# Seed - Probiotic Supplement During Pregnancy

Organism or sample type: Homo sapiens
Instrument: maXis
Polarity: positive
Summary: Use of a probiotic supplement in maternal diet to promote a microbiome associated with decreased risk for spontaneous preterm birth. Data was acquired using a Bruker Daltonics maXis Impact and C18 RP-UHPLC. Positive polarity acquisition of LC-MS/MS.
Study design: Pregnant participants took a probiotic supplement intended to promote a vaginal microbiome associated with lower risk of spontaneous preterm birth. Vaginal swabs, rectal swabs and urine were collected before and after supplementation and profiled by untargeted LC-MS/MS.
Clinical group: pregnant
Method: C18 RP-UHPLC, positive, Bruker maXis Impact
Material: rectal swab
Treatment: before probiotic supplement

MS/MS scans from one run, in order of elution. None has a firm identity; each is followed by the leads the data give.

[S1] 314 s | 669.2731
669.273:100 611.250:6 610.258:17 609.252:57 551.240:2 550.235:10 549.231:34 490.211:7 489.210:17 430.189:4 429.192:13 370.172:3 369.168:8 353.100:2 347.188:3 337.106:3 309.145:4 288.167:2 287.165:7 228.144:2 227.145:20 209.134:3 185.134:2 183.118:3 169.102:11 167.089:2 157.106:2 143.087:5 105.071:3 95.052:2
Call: Likely formula C30H46O15 ([M+Na]+, ion C30H46NaO15+). This scan alone may not settle the call.
Annotated peaks: 105.071 C8H9+; 143.087 C11H11+; 169.102 C13H13+; 183.118 C14H15+; 209.134 C16H17+; 227.145 C16H19O+; 369.168 C20H26NaO5+; 429.192 C22H30NaO7+; 489.210 C24H34NaO9+; 609.252 C28H42NaO13+; 669.273 C30H46NaO15+ (precursor)

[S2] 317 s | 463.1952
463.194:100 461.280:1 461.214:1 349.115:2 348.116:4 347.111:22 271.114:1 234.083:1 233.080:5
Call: Likely formula C22H32O9 ([M+Na]+, ion C22H32NaO9+).
Annotated peaks: 271.114 C11H20NaO6+; 347.111 C16H20NaO7+; 463.194 C22H32NaO9+ (precursor)

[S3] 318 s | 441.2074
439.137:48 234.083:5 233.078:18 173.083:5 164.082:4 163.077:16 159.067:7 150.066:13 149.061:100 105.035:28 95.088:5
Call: Likely formula C22H32O9 ([M+H]+, ion C22H33O9+). This ion alone may not settle the call.
Annotated peaks: 95.088 C7H11+; 105.035 C7H5O+; 149.061 C9H9O2+; 159.067 C7H11O4+; 163.077 C10H11O2+

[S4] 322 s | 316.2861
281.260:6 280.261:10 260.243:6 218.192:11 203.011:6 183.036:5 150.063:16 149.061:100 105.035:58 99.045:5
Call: Likely formula C18H37NO3 ([M+H]+, ion C18H38NO3+). Much of the strong signal is not assigned to this ion.

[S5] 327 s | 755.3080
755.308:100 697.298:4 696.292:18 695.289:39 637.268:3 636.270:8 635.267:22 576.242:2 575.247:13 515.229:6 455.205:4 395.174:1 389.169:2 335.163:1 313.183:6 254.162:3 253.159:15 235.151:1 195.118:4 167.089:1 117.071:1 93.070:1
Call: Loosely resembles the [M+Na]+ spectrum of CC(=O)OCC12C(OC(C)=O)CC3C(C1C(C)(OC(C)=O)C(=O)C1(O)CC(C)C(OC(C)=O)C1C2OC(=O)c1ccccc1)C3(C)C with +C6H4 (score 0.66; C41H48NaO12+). Ranked ion formulas (unconfirmed): C43H47O12+ (score 0.32, explains 94%). Losses from the precursor: C2H4O2 to 695.289, C6H12O6 to 575.247.

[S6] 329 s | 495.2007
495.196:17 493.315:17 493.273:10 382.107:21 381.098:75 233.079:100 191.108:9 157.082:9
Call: Ranked ion formulas (unconfirmed): C26H32NaO8+ (score 0.28, explains 80%).

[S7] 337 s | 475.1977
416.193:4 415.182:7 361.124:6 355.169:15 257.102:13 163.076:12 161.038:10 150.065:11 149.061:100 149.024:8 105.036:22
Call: Likely formula C25H30O9 ([M+H]+, ion C25H31O9+). This ion alone may not settle the call.
Annotated peaks: 149.024 C8H5O3+; 149.061 C9H9O2+; 163.076 C10H11O2+; 257.102 C12H17O6+

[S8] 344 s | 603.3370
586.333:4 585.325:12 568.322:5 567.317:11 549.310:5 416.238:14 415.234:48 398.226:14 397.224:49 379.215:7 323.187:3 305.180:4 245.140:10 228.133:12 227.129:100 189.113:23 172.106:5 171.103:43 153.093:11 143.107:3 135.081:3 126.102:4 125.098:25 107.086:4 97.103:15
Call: Ion formula probably C30H51O12+.
Annotated peaks: 97.103 C7H13+; 125.098 C8H13O+; 153.093 C9H13O2+; 171.103 C9H15O3+; 189.113 C9H17O4+; 227.129 C12H19O4+; 245.140 C12H21O5+; 379.215 C21H31O6+; 397.224 C21H33O7+; 415.234 C21H35O8+; 549.310 C30H45O9+; 567.317 C30H47O10+; 585.325 C30H49O11+
